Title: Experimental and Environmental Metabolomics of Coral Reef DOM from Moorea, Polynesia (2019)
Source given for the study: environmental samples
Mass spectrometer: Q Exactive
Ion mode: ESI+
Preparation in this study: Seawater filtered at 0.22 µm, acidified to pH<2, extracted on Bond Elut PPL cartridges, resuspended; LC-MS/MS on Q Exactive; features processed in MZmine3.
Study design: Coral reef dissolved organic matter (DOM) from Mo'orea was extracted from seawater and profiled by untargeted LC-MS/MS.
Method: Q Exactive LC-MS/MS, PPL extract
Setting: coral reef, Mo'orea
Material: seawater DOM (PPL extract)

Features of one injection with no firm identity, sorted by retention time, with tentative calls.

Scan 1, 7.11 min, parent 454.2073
419.169,100.0
419.209,75.1
401.197,66.0
359.149,59.6 = C20H23O6+ loss of C2H9NO3
373.164,58.3 = C21H25O6+ loss of CH7NO3
405.150,56.6
437.175,55.2
341.176,49.7 = C21H25O4+ loss of CH7NO5
391.172,46.6
373.203,45.6
ID: Ion formula C22H32NO9+; adduct and structure open. Estimated probability 1.00.

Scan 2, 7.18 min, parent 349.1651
197.096,100.0 = C14H13O+ loss of C5H12O5
271.134,32.5 = C17H19O3+ loss of C2H6O3
349.166,28.6 = precursor
331.155,24.0 = C19H23O5+ loss of H2O
285.123,23.0
331.192,22.2
257.128,21.3
285.150,21.3
225.128,19.2 = C16H17O+ loss of C3H8O5
243.137,16.2 = C16H19O2+ loss of C3H6O4
ID: Ion C19H25O6+, likely [M+H]+ of C19H24O6; structure open. Estimated probability 0.78.

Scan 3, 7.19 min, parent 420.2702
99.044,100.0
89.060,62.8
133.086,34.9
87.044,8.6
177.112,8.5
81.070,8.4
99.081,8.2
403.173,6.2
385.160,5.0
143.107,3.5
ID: Small ions: 133.086 C6H13O3+, 99.081 C6H11O+, 99.044 C5H7O2+, 89.060 C4H9O2+, 87.044 C4H7O2+, 81.070 C6H9+. Possible markers: 133.086 (polyethylene glycol unit), 89.060 (polyethylene glycol unit).

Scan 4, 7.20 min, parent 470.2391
435.211,100.0
417.192,76.0 = C23H29O7+ loss of 2 H2O + NH3
357.170,73.1 = C21H25O5+ loss of C2H11NO4
375.144,66.7 = C20H23O7+ loss of C3H13NO2
421.140,65.2
403.182,63.5
435.159,63.3
389.201,56.5
470.239,56.1 = precursor
375.181,51.7 = C21H27O6+ loss of C2H9NO3
ID: Ion formula C23H36NO9+; adduct and structure open. Estimated probability 0.99.

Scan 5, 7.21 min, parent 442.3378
117.091,100.0 = C6H13O2+
99.044,70.6 = C5H7O2+
175.133,43.0 = C9H19O3+
89.060,30.4 = C4H9O2+
133.086,20.1 = C6H13O3+
233.175,15.9 = C12H25O4+
115.075,13.8 = C6H11O2+
425.310,12.7
99.081,9.6 = C6H11O+
407.170,8.7
ID: [M+NH4]+ of C21H44O8; a weak lead is PPG (7), CC(O)COC(C)COC(C)COC(C)COC(C)COC(C)COC(C)CO or something close to it. Estimated probability 0.57.
Structure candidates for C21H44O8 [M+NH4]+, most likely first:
  0.08 PPG (7), CC(O)COC(C)COC(C)COC(C)COC(C)COC(C)COC(C)CO
  0.03 OCCCOCCCOCCCOCCCOCCCOCCCOCCCO
  0.89 other

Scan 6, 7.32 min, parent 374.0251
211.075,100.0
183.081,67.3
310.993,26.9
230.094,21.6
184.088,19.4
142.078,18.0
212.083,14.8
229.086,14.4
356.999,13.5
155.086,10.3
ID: Ranked ion formulas (unconfirmed): C18H13ClNO4S+ (83% of fragment height). Precursor loses NH3 to 356.999. Small ions: 155.086 C12H11+.

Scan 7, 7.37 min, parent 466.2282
155.070,100.0 = C8H11O3+
87.044,65.3 = C4H7O2+
245.138,37.9 = C12H21O5+
173.081,34.5 = C8H13O4+
431.214,32.1
259.117,32.0 = C12H19O6+
111.044,25.1 = C6H7O2+
101.060,21.3 = C5H9O2+
187.097,19.9 = C9H15O4+
191.091,19.6 = C8H15O5+
ID: [M+NH4]+ of C20H32O11; a weak lead is CC(O)CC(=O)OC(C)CC(=O)OC(C)CC(=O)OC(C)CC(=O)OC(C)CC(=O)O or something close to it. Estimated probability 0.50.
Structure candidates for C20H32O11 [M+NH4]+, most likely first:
  0.29 CC(O)CC(=O)OC(C)CC(=O)OC(C)CC(=O)OC(C)CC(=O)OC(C)CC(=O)O
  0.71 other

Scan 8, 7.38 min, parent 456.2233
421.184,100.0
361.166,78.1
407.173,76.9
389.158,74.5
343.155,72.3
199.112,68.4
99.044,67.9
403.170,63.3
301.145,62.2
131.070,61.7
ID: Ion C22H34NO9+, likely [M+NH4]+ of C22H30O9; structure open.

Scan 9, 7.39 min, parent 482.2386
447.206,100.0
401.197,60.1 = C23H29O6+ loss of CH7NO3
429.188,60.0
387.184,49.0
369.170,43.0 = C22H25O5+ loss of C2H11NO4
415.178,42.4
145.101,40.0 = C11H13+
93.070,39.1 = C7H9+
465.223,36.7
433.196,36.2
ID: Ion formula C24H36NO9+; adduct and structure open. Estimated probability 0.99.

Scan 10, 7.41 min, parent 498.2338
463.193,100.0
445.176,60.5
385.164,59.2 = C22H25O6+ loss of C2H11NO4
390.229,58.1 = C22H32NO5+ loss of C2H4O5
403.175,58.1 = C22H27O7+ loss of C2H9NO3
107.086,56.2 = C8H11+
119.086,54.2 = C9H11+
449.179,54.0
417.191,52.6 = C23H29O7+ loss of CH7NO3
431.166,52.5
ID: Ion formula C24H36NO10+; adduct and structure open. Estimated probability 0.99.

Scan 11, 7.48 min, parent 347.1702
201.112,100.0 = C10H17O4+ loss of C6H10O4
129.055,76.5 = C6H9O3+
111.044,65.9 = C6H7O2+
147.065,53.5 = C6H11O4+
101.060,37.9 = C5H9O2+
183.102,17.2 = C10H15O3+ loss of C6H12O5
83.049,8.6 = C5H7O+
329.174,7.0
273.185,5.1
211.148,5.0
ID: Ion C16H27O8+, likely [M+H]+ of C16H26O8; structure open. Estimated probability 0.90.
Structure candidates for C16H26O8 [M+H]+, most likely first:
  0.41 6-[4-(5-carboxypentanoyloxy)butoxy]-6-oxohexanoic acid, O=C(O)CCCCC(=O)OCCCCOC(=O)CCCCC(=O)O
  0.15 6-[3-(5-carboxypentanoyloxy)butoxy]-6-oxohexanoic acid, CC(CCOC(=O)CCCCC(=O)O)OC(=O)CCCCC(=O)O
  0.05 CC(COC(=O)CCCCC(=O)O)COC(=O)CCCCC(=O)O
  0.39 other

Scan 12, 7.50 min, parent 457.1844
457.181,100.0 = precursor
385.117,18.1
275.081,14.4
99.044,14.0 = C5H7O2+
257.070,12.5
369.185,9.3
422.185,8.1
119.086,7.9 = C9H11+
107.086,7.6 = C8H11+
89.060,7.4 = C4H9O2+
ID: Ion C23H30NaO8+, likely [M+Na]+ of C23H30O8; structure open. Another ion of the same compound would help confirm this. Estimated probability 0.84.

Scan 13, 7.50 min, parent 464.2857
201.112,100.0 = C10H17O4+
129.055,41.9 = C6H9O3+
147.065,38.6 = C6H11O4+
111.044,31.4 = C6H7O2+
329.160,25.4
99.044,20.1 = C5H7O2+
89.060,19.8 = C4H9O2+
429.187,17.0
447.201,14.7
101.060,14.7 = C5H9O2+
ID: Ion C22H42NO9+, likely [M+NH4]+ of C22H38O9; structure open. Estimated probability 0.86.

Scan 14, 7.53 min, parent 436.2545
201.112,100.0 = C10H17O4+
129.055,60.5 = C6H9O3+
111.044,52.8 = C6H7O2+
147.065,33.4 = C6H11O4+
101.060,24.1 = C5H9O2+
183.102,15.4 = C10H15O3+
329.160,12.0
401.218,5.9 = C20H33O8+ loss of H2O + NH3
83.049,4.5 = C5H7O+
311.149,3.3
ID: [M+NH4]+ of C20H34O9; best candidate, uncertain: (AA-BD)2 linear, O=C(O)CCCCC(=O)OCCCCOC(=O)CCCCC(=O)OCCCCO. Class: Hydroxy acids and derivatives. Estimated probability 0.63.
Structure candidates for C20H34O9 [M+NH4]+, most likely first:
  0.63 (AA-BD)2 linear, O=C(O)CCCCC(=O)OCCCCOC(=O)CCCCC(=O)OCCCCO
  0.37 other

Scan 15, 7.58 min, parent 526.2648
135.102,100.0 = C6H15O3+
321.112,52.6
117.091,51.4 = C6H13O2+
339.123,46.8
89.060,41.2 = C4H9O2+
293.118,35.8
311.128,30.5
265.123,23.5 = C18H17O2+
401.159,21.7
100.076,15.3
ID: Ion C26H40NO10+, likely [M+NH4]+ of C26H36O10; structure open. Estimated probability 0.87.

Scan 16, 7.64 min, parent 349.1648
331.191,100.0
349.164,94.8 = precursor
331.154,65.5 = C19H23O5+ loss of H2O
313.180,57.8
271.133,54.2 = C17H19O3+ loss of C2H6O3
243.138,52.0 = C16H19O2+ loss of C3H6O4
285.149,51.3 = C18H21O3+ loss of CH2O2 + H2O
229.123,51.1 = C15H17O2+ loss of C4H8O4
225.128,50.9 = C16H17O+ loss of C3H8O5
107.086,44.0 = C8H11+
ID: Ion C19H25O6+, likely [M+H]+ of C19H24O6; structure open. Estimated probability 0.86.

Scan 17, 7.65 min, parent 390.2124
373.161,100.0
323.149,68.0 = C17H23O6+ loss of CH9NO2
373.201,62.8
355.148,61.7
327.157,56.2
263.127,55.8 = C15H19O4+ loss of C3H13NO4
107.086,54.0 = C8H11+
245.117,53.7 = C15H17O3+ loss of C3H15NO5
231.102,53.2
341.160,52.2 = C17H25O7+ loss of CH7NO
ID: Ion C18H32NO8+, likely [M+NH4]+ of C18H28O8; structure open. Estimated probability 0.86.

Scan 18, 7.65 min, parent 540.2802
353.139,100.0
335.128,79.9
135.102,72.2 = C6H15O3+
325.144,71.7
100.076,52.9
279.138,46.7 = C19H19O2+
89.060,39.9 = C4H9O2+
117.091,37.8 = C6H13O2+
307.133,37.3
291.102,29.6 = C19H15O3+
ID: Ion formula probably C27H42NO10+. Estimated probability 0.64.

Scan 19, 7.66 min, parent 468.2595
297.149,100.0
197.096,94.3 = C14H13O+
225.128,53.6 = C16H17O+
387.220,30.2
327.159,29.5
117.091,26.5 = C6H13O2+
361.165,21.8
197.132,20.3 = C15H17+
433.224,16.5
287.128,14.2
ID: Ion C24H38NO8+, likely [M+NH4]+ of C24H34O8; structure open. This scan alone may not settle the call. Estimated probability 0.91.

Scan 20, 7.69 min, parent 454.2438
419.214,100.0
401.197,63.8 = C23H29O6+ loss of 2 H2O + NH3
387.181,61.1 = C22H27O6+ loss of CH9NO2
373.203,61.0
419.166,58.9
341.175,55.0 = C21H25O4+ loss of C2H11NO4
405.146,53.1
391.171,50.9
359.149,47.5 = C20H23O6+ loss of C3H13NO2
355.191,43.0 = C22H27O4+ loss of CH9NO4
ID: Ion formula C23H36NO8+; adduct and structure open. Class: Prenol lipids. Estimated probability 1.00.

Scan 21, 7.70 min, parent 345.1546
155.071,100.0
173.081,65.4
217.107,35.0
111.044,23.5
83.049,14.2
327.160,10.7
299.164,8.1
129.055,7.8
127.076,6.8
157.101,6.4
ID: The ion at 173.081 would be the monomer if this is a proton-bound dimer. Ranked ion formulas (unconfirmed): C16H25O8+ (81% of fragment height). The first would be C16H24O8 as [M+H]+. Assuming C16H25O8+: main product ions: 217.107 C10H17O5+, 173.081 C8H13O4+, 157.101 C12H13+, 155.071 C8H11O3+, 129.055 C6H9O3+, 127.076 C7H11O2+, 111.044 C6H7O2+, 83.049 C5H7O+.

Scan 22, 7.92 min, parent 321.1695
213.091,100.0
303.159,90.5 = C18H23O4+ loss of H2O
321.170,83.1 = precursor
279.096,66.7
157.102,59.5 = C12H13+ loss of C6H12O5
243.138,53.0 = C16H19O2+ loss of C2H6O3
257.154,46.9 = C17H21O2+ loss of CH2O2 + H2O
107.086,46.5 = C8H11+
185.096,46.4 = C13H13O+ loss of C5H12O4
187.112,42.7 = C13H15O+ loss of C5H10O4
ID: Ion formula C18H25O5+; adduct and structure open. Estimated probability 0.99.

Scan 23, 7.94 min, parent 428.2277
89.060,100.0 = C4H9O2+
133.086,77.7 = C6H13O3+
192.138,65.3 = C12H18NO+
393.193,61.4
361.166,45.5 = C20H25O6+ loss of CH9NO2
315.160,40.6 = C19H23O4+ loss of C2H11NO4
333.171,40.0
327.201,37.1
347.187,36.0
375.181,35.9 = C21H27O6+ loss of 2 H2O + NH3
ID: Ion formula probably C21H34NO8+. Estimated probability 0.74.

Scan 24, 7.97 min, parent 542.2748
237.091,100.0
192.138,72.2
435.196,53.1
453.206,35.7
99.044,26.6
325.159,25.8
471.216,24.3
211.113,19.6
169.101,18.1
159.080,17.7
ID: Small ions: 169.101 C13H13+, 159.080 C11H11O+, 99.044 C5H7O2+.

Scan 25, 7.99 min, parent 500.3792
117.091,100.0 = C6H13O2+
175.133,43.4 = C9H19O3+
115.076,18.0 = C6H11O2+
233.175,16.7 = C12H25O4+
192.139,8.9 = C12H18NO+
99.081,6.9 = C6H11O+
89.060,6.6 = C4H9O2+ (piece *COC(C)CO)
483.354,6.2 = C24H51O9+ loss of NH3
465.214,5.0
433.184,5.0
ID: Likely PPG (8), CC(O)COC(C)COC(C)COC(C)COC(C)COC(C)COC(C)COC(C)CO (C24H50O9, [M+NH4]+). Class: Organooxygen compounds. Estimated probability 0.72.
Structure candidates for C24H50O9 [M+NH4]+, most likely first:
  0.72 PPG (8), CC(O)COC(C)COC(C)COC(C)COC(C)COC(C)COC(C)COC(C)CO
  0.05 OCCCOCCCOCCCOCCCOCCCOCCCOCCCOCCCO
  0.04 CC(O)COC(C)COC(C)COC(C)COCC(C)OCC(C)OCC(C)OCC(C)O
  0.19 other

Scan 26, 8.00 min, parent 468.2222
192.138,100.0 = C12H18NO+
197.096,93.5 = C14H13O+
100.076,84.7
317.139,79.8 = C18H21O5+ loss of C5H13NO4
271.133,70.8 = C17H19O3+ loss of C6H15NO6
193.142,67.8
433.183,64.1
433.225,62.9
373.164,62.8 = C21H25O6+ loss of C2H9NO3
117.091,62.4 = C6H13O2+
ID: Ion formula C23H34NO9+; adduct and structure open. This scan alone may not settle the call. Estimated probability 0.93.

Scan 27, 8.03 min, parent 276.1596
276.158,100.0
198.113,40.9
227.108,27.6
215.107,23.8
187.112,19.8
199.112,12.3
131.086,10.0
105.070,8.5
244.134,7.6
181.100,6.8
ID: Precursor loses CH4O to 244.134, C6H6 to 198.113. Small ions: 131.086 C10H11+, 105.070 C8H9+.

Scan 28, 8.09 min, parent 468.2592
135.102,100.0 = C6H15O3+
197.096,32.8 = C14H13O+
281.118,30.8
297.149,29.8
89.060,28.0 = C4H9O2+
117.091,24.2 = C6H13O2+
327.160,20.2
237.091,20.2 = C16H13O2+
299.129,16.0
253.123,12.6 = C17H17O2+
ID: Ion C24H38NO8+, likely [M+NH4]+ of C24H34O8; structure open. This scan alone may not settle the call. Estimated probability 0.91.

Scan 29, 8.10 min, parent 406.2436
171.081,100.0 = C12H11O+
371.185,50.6
389.199,45.9
335.143,42.3
346.165,38.6
157.065,34.3 = C11H9O+
353.155,33.9
211.076,31.3 = C14H11O2+ loss of C5H25NO6
343.193,23.0
215.128,22.9 = C11H19O4+ loss of C8H17NO4
ID: Ion C19H36NO8+, likely [M+NH4]+ of C19H32O8; structure open. This scan alone may not settle the call. Estimated probability 0.91.

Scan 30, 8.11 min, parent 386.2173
224.165,100.0 = C13H22NO2+ loss of C6H10O5
206.154,71.4 = C13H20NO+ loss of C6H12O6
294.170,10.1 = C16H24NO4+ loss of C3H8O3
164.107,9.9 = C10H14NO+
351.180,7.4 = C19H27O6+ loss of H2O + NH3
337.165,6.5 = C18H25O6+ loss of CH7NO
319.154,6.3 = C18H23O5+ loss of CH9NO2
291.159,5.4 = C17H23O4+ loss of C2H9NO3
103.039,4.9 = C4H7O3+
337.127,4.7
ID: Ion C19H32NO7+, likely [M+H]+ of C19H31NO7; structure open. Estimated probability 0.88.

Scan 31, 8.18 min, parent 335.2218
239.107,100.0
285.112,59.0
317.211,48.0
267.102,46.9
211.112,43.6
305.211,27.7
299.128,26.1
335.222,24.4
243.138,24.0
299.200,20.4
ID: Ion formula C20H31O4+; adduct and structure open. Some main peaks are unassigned, so the spectrum may be mixed.

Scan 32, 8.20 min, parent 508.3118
201.112,100.0 = C10H17O4+ (piece *C(=O)CCCCC(=O)OCCCCO)
129.055,59.5 = C6H9O3+
111.044,49.1 = C6H7O2+
147.065,39.7 = C6H11O4+
101.060,24.2 = C5H9O2+
183.102,17.3 = C10H15O3+
329.160,15.1
401.217,10.4
83.049,4.6 = C5H7O+
311.149,3.4
ID: Likely O=C(CCCCC(=O)OCCCCOC(=O)CCCCC(=O)OCCCCO)OCCCCO (C24H42O10, [M+NH4]+). Class: Carboxylic acids and derivatives. Estimated probability 0.78.
Structure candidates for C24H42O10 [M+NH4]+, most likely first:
  0.78 O=C(CCCCC(=O)OCCCCOC(=O)CCCCC(=O)OCCCCO)OCCCCO
  0.22 other

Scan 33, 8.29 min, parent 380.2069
345.171,100.0
363.181,95.3 = C20H27O6+ loss of NH3
229.097,72.8
317.176,63.4 = C19H25O4+ loss of CH5NO2
327.159,47.2 = C20H23O4+ loss of 2 H2O + NH3
331.155,39.1 = C19H23O5+ loss of CH7NO
285.149,38.6 = C18H21O3+ loss of C2H9NO3
299.165,36.3 = C19H23O3+ loss of CH7NO3
257.154,32.9 = C17H21O2+ loss of C3H9NO4
313.144,32.1 = C19H21O4+ loss of CH9NO2
ID: Ion C20H30NO6+, likely [M+NH4]+ of C20H26O6; structure open. Estimated probability 0.95.

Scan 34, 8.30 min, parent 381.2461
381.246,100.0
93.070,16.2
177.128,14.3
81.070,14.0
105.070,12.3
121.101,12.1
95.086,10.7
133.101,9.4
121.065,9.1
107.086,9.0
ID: Ranked ion formulas (unconfirmed): C22H37O3S+ (100% of fragment height). Assuming C22H37O3S+: peaks explained: 177.128 C12H17O+, 133.101 C10H13+, 121.101 C9H13+, 121.065 C8H9O+, 107.086 C8H11+, 105.070 C8H9+, 95.086 C7H11+, 93.070 C7H9+, 81.070 C6H9+.
